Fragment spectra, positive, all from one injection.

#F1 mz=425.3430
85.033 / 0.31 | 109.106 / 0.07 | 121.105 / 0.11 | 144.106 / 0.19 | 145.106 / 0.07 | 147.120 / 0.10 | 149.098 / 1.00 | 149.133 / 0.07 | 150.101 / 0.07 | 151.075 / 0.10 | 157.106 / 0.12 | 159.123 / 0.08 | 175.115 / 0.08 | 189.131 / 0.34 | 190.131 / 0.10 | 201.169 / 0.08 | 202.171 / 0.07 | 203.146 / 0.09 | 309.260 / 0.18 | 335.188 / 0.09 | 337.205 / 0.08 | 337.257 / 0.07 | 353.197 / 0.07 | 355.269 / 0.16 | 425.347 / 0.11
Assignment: Composition C29H45O2+; not identified further. A better scan would help confirm this. RT 6.7 min.

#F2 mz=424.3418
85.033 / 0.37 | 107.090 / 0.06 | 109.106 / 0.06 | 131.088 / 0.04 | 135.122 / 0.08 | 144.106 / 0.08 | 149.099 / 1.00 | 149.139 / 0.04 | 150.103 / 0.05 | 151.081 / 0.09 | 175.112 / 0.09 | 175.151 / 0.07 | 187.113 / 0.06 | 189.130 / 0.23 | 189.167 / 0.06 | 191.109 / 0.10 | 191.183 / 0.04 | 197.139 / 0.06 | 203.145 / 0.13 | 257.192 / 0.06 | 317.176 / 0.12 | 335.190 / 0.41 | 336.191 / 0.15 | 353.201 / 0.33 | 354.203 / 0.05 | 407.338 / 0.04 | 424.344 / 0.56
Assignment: Best ion formula, uncertain: C25H46NO4+. A better scan would help confirm this. Much of the strong signal is not assigned to this ion. RT 6.6 min.

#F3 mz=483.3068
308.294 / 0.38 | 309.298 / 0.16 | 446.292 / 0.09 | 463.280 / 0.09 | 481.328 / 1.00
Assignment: Best ion formula, uncertain: C28H44NaO5+. Another ion of the same compound would help confirm this. RT 6.6 min.

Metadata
Acquired on: impact
Run type: pooled QC
Method: LC-MS C18 positive ESI, maXis Impact
Keywords: Chagas, fecal, Trypanosoma cruzi
